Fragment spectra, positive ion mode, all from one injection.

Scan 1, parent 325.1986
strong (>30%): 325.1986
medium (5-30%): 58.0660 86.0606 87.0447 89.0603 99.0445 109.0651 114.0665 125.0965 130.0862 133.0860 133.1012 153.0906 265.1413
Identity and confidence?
Ion formula probably C16H30NaO5+. This ion alone may not settle the call. (p = 0.71). Observed at 2.7 min.
Fragment ions: 325.1986 = C16H30NaO5+ (precursor) | 265.1413 = C13H22NaO4+ loss of C3H8O | 153.0906 = C9H13O2+ | 133.1012 = C10H13+ | 133.0860 = C6H13O3+ | 125.0965 = C8H13O+ | 109.0651 = C7H9O+ | 99.0445 = C5H7O2+ | 89.0603 = C4H9O2+ | 87.0447 = C4H7O2+

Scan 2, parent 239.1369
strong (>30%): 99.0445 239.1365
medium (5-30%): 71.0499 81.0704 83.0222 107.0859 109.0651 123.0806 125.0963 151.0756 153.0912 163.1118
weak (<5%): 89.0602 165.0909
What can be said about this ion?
Ion formula probably C10H20N2NaO3+. This ion alone may not settle the call. (p = 0.84). Observed at 2.7 min.
Fragment ions: 239.1365 = C10H20N2NaO3+ (precursor) | 165.0909 = C10H13O2+ loss of H7N2NaO | 153.0912 = C9H13O2+ loss of CH7N2NaO | 151.0756 = C9H11O2+ loss of CH9N2NaO | 125.0963 = C8H13O+ | 123.0806 = C8H11O+ | 109.0651 = C7H9O+ | 107.0859 = C8H11+ | 99.0445 = C5H7O2+ | 89.0602 = C4H9O2+ | 81.0704 = C6H9+ | 71.0499 = C4H7O+

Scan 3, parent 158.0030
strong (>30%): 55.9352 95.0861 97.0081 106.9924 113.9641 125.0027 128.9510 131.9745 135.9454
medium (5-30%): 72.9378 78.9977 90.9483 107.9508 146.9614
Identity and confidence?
Probably not a sample metabolite as such: iron adduct ion, FeC5H10O2+. (p = 0.97). Observed at 2.7 min.

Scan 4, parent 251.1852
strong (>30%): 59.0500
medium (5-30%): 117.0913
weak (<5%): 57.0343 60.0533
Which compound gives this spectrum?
Tentatively Tetrapropylene glycol, CC(O)COC(C)COC(C)COC(C)CO (C12H26O5, [M+H]+). Class: Organooxygen compounds. (p = 0.52). Observed at 2.7 min.
Fragment ions: 117.0913 = C6H13O2+ | 59.0500 = C3H7O+ | 57.0343 = C3H5O+
Candidates for C12H26O5 [M+H]+, with the chance of each: Tetrapropylene glycol, CC(O)COC(C)COC(C)COC(C)CO 0.52 | CC(O)COCC(C)OC(C)COCC(C)O 0.07 | 1-[2-[2-(2-hydroxypropoxy)propoxy]propoxy]propan-2-ol, CC(O)COCC(C)OCC(C)OCC(C)O 0.06 | 3-[3-[3-(3-hydroxypropoxy)propoxy]propoxy]propan-1-ol, OCCCOCCCOCCCOCCCO 0.04 | something else 0.31

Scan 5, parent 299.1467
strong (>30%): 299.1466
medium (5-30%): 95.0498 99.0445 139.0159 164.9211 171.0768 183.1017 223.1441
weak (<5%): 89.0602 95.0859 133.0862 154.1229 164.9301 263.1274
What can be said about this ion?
Losses from the precursor: 2 H2O to 263.1274. Small ions: 154.1229 C9H16NO+, 133.0862 C6H13O3+, 99.0445 C5H7O2+, 95.0859 C7H11+, 95.0498 C6H7O+, 89.0602 C4H9O2+. Often a marker: 133.0862 (polyethylene glycol unit), 89.0602 (polyethylene glycol unit); isomers are possible. Observed at 2.8 min.

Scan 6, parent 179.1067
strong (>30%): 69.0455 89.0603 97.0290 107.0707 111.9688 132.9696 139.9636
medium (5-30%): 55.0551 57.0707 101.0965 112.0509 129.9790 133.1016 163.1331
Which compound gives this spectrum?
Likely formula C11H14O2 ([M+H]+, ion C11H15O2+). Much of the strong signal is not assigned to this ion. Observed at 2.8 min.

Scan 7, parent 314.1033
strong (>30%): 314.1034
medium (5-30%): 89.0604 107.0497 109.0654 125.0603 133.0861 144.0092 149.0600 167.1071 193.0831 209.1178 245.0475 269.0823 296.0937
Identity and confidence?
Likely formula C12H21NO5S ([M+Na]+, ion C12H21NNaO5S+). Class: Carboxylic acids and derivatives. A better scan would help confirm this. (p = 0.89). Observed at 2.8 min.
Fragment ions: 314.1034 = C12H21NNaO5S+ (precursor) | 296.0937 = C12H19NNaO4S+ loss of H2O | 269.0823 = C11H18NaO4S+ loss of CH3NO | 209.1178 = C12H17O3+ | 167.1071 = C10H15O2+ | 149.0600 = C9H9O2+ | 133.0861 = C6H13O3+ | 125.0603 = C7H9O2+ | 109.0654 = C7H9O+ | 107.0497 = C7H7O+ | 89.0604 = C4H9O2+

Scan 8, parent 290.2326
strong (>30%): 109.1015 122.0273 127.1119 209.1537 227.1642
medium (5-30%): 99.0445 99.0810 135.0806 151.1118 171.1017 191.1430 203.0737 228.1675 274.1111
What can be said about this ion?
Likely formula C15H28O4 ([M+NH4]+, ion C15H32NO4+). (p = 0.82). Observed at 2.8 min.
Fragment ions: 227.1642 = C13H23O3+ loss of C2H9NO | 209.1537 = C13H21O2+ loss of C2H11NO2 | 191.1430 = C13H19O+ loss of C2H13NO3 | 151.1118 = C10H15O+ | 135.0806 = C9H11O+ | 127.1119 = C8H15O+ | 109.1015 = C8H13+ | 99.0810 = C6H11O+ | 99.0445 = C5H7O2+

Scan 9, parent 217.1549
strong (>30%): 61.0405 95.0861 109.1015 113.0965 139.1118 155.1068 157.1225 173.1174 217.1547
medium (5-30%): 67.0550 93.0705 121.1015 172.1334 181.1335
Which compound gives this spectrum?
Composition C10H21N2O3+; not identified further. A better scan would help confirm this. (p = 0.96). Observed at 2.8 min.
Fragment ions: 217.1547 = C10H21N2O3+ (precursor) | 181.1335 = C10H17N2O+ loss of 2 H2O | 173.1174 = C9H17O3+ loss of CH4N2 | 172.1334 = C9H18NO2+ loss of CH3NO | 157.1225 = C9H17O2+ loss of CH4N2O | 155.1068 = C9H15O2+ loss of CH6N2O | 139.1118 = C9H15O+ loss of CH6N2O2 | 121.1015 = C9H13+ loss of CH8N2O3 | 113.0965 = C7H13O+ | 109.1015 = C8H13+ | 95.0861 = C7H11+ | 93.0705 = C7H9+ | 67.0550 = C5H7+

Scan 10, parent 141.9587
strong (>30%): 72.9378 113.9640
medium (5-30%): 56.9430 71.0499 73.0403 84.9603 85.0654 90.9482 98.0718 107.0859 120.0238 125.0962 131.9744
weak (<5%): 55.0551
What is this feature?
Probably not a sample metabolite as such: iron adduct ion, FeC3H4NO2+. (p = 0.97). Observed at 2.8 min.

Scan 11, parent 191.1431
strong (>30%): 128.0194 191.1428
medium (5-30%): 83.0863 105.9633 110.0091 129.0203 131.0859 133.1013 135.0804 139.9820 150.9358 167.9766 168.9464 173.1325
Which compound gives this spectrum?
Composition C13H19O+; not identified further. Much of the strong signal is not assigned to this ion. Observed at 2.8 min.

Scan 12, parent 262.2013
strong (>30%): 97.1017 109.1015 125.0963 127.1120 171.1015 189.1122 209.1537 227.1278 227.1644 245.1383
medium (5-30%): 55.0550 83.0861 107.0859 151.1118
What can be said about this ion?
Ion formula probably C13H28NO4+. (p = 0.55). Observed at 2.8 min.
Fragment ions: 227.1644 = C13H23O3+ loss of H2O + NH3 | 209.1537 = C13H21O2+ loss of 2 H2O + NH3 | 189.1122 = C9H17O4+ loss of C4H11N | 151.1118 = C10H15O+ | 127.1120 = C8H15O+ | 125.0963 = C8H13O+ | 109.1015 = C8H13+ | 107.0859 = C8H11+ | 97.1017 = C7H13+ | 83.0861 = C6H11+ | 55.0550 = C4H7+

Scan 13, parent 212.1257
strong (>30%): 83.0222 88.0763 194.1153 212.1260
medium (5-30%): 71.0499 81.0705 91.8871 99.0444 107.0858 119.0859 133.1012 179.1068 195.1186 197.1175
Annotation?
Losses from the precursor: H2O to 194.1153. Small ions: 88.0763 C4H10NO+. Observed at 2.9 min.

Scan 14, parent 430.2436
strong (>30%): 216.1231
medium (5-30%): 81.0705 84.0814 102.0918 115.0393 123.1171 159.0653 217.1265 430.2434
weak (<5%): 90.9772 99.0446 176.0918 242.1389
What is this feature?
[M+H]+ of C21H35NO8, probably COC(=O)CCC(=O)OCCN1C(C)(C)CC(OC(=O)CCC(=O)OC)CC1(C)C. Class: Carboxylic acids and derivatives. (p = 0.77). Observed at 2.9 min.
Fragment ions: 430.2434 = C21H36NO8+ (precursor) | 242.1389 = C12H20NO4+ | 216.1231 = C10H18NO4+ | 159.0653 = C7H11O4+ | 123.1171 = C9H15+ | 115.0393 = C5H7O3+ | 102.0918 = C5H12NO+ | 99.0446 = C5H7O2+ | 84.0814 = C5H10N+ tetrahydropyridinium (piperidine type) | 81.0705 = C6H9+
Candidates for C21H35NO8 [M+H]+, with the chance of each: COC(=O)CCC(=O)OCCN1C(C)(C)CC(OC(=O)CCC(=O)OC)CC1(C)C 0.77 | something else 0.23

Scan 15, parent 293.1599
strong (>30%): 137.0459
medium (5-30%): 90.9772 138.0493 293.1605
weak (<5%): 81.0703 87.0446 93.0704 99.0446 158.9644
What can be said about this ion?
A weak lead: MG 10:1;O3, C13H24O7, [M+H]+. A better scan would help confirm this. (p = 0.65). Observed at 2.9 min.
Fragment ions: 293.1605 = C13H25O7+ (precursor) | 137.0459 = C4H9O5+

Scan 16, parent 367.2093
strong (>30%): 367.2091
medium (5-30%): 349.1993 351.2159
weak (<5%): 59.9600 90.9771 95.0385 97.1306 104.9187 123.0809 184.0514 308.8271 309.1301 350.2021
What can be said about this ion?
Ion formula probably C18H32NaO6+. Observed at 2.9 min.

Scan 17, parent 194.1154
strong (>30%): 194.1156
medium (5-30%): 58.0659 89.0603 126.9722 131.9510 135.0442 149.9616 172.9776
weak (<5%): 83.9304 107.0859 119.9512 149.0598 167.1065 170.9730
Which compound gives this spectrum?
Likely inorganic or metal-containing ion. A better scan would help confirm this. (p = 0.78). Observed at 2.9 min.

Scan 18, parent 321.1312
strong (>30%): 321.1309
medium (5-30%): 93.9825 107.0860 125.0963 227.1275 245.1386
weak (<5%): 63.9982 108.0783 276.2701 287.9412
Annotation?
Ion formula probably C15H22NaO6+. This ion alone may not settle the call. Observed at 2.9 min.

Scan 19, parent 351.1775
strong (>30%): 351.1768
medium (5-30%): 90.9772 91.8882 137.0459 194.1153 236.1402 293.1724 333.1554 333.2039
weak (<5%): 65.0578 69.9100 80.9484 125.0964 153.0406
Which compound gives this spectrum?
Small ions: 137.0459 C5H5N4O+, 125.0964 C8H13O+. Observed at 2.9 min.

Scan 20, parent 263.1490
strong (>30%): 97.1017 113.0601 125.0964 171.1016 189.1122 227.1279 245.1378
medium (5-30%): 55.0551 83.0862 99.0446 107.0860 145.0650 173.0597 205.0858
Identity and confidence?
A weak lead: MG 9:1;O2, C12H22O6, [M+H]+. (p = 0.66). Observed at 2.9 min.
Fragment ions: 227.1279 = C12H19O4+ loss of 2 H2O | 189.1122 = C9H17O4+ loss of C3H6O2 | 171.1016 = C9H15O3+ loss of C3H8O3 | 145.0650 = C10H9O+ | 125.0964 = C8H13O+ | 113.0601 = C6H9O2+ | 107.0860 = C8H11+ | 99.0446 = C5H7O2+ | 97.1017 = C7H13+ | 83.0862 = C6H11+ | 55.0551 = C4H7+

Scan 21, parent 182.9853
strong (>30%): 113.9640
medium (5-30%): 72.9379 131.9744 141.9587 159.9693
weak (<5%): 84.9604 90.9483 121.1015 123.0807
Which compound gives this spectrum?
Likely inorganic or metal-containing ion. (p = 0.80). Observed at 2.9 min.

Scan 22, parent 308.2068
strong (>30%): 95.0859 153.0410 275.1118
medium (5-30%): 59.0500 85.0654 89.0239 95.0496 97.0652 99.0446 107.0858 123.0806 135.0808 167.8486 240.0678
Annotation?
Ion formula probably C14H30NO6+. A better scan would help confirm this. Observed at 2.9 min.

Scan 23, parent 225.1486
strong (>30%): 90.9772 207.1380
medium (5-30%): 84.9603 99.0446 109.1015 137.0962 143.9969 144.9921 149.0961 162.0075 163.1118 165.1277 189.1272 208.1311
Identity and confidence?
Likely formula C13H20O3 ([M+H]+, ion C13H21O3+). (p = 0.92). Observed at 3.0 min.
Fragment ions: 207.1380 = C13H19O2+ loss of H2O | 189.1272 = C13H17O+ loss of 2 H2O | 165.1277 = C11H17O+ loss of C2H4O2 | 163.1118 = C11H15O+ loss of C2H6O2 | 149.0961 = C10H13O+ loss of C3H8O2 | 137.0962 = C9H13O+ loss of C4H8O2 | 109.1015 = C8H13+ | 99.0446 = C5H7O2+

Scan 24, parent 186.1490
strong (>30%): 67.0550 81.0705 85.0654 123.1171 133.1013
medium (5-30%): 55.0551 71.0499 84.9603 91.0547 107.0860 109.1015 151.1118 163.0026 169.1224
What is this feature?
Likely formula C10H16O2 ([M+NH4]+, ion C10H20NO2+). (p = 0.78). Observed at 3.0 min.
Fragment ions: 169.1224 = C10H17O2+ loss of NH3 | 151.1118 = C10H15O+ loss of H2O + NH3 | 133.1013 = C10H13+ loss of 2 H2O + NH3 | 123.1171 = C9H15+ loss of CH5NO2 | 109.1015 = C8H13+ loss of C2H7NO2 | 107.0860 = C8H11+ loss of C2H9NO2 | 91.0547 = C7H7+ loss of C3H13NO2 | 85.0654 = C5H9O+ | 81.0705 = C6H9+ | 71.0499 = C4H7O+ | 67.0550 = C5H7+ | 55.0551 = C4H7+

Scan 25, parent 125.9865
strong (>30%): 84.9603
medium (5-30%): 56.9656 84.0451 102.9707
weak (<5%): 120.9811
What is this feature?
Probably not a sample metabolite as such: calcium adduct ion, CaC3H4NO2+. (p = 0.65). Observed at 3.0 min.

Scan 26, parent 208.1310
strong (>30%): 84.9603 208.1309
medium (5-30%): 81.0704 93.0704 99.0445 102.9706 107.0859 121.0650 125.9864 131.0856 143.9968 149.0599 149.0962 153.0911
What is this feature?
Small ions: 99.0445 C5H7O2+, 81.0704 C6H9+. Observed at 3.0 min.

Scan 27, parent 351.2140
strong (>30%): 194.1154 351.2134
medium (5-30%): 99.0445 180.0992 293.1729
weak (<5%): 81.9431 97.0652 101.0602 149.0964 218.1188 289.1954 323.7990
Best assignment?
Ion formula probably C18H32NaO5+. Possibly formed in the source. (p = 0.60). Observed at 3.0 min.
Fragment ions: 351.2134 = C18H32NaO5+ (precursor) | 293.1729 = C15H26NaO4+ loss of C3H6O | 149.0964 = C10H13O+ | 101.0602 = C5H9O2+ | 99.0445 = C5H7O2+ | 97.0652 = C6H9O+

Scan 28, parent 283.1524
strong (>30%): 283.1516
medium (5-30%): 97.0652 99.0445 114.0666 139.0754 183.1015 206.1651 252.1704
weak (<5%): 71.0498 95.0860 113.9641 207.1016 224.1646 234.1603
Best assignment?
Small ions: 114.0666 C4H8N3O+, 99.0445 C5H7O2+, 97.0652 C6H9O+, 95.0860 C7H11+, 71.0498 C4H7O+. Observed at 3.0 min.

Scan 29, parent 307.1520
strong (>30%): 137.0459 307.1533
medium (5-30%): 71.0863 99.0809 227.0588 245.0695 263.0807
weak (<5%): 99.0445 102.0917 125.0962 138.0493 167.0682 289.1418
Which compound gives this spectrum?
Ion formula probably C15H24NaO5+. A better scan would help confirm this. (p = 0.74). Observed at 3.0 min.
Fragment ions: 307.1533 = C15H24NaO5+ (precursor) | 289.1418 = C15H22NaO4+ loss of H2O | 137.0459 = C4H9O5+ | 99.0809 = C6H11O+ | 71.0863 = C5H11+
Candidates for C15H24O5 [M+Na]+, with the chance of each: Dihydroartemisinin, CC1CCC2C(C)C(O)OC3OC4(C)CCC1C32OO4 0.14 | Merulin B, (rel)-, CC1(C)CCC(=O)C2(C)OOC3CC12CCC3(O)CO 0.04 | something else 0.82

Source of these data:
Species named by the depositors: Homo sapiens
Mass spectrometer: Q Exactive
Study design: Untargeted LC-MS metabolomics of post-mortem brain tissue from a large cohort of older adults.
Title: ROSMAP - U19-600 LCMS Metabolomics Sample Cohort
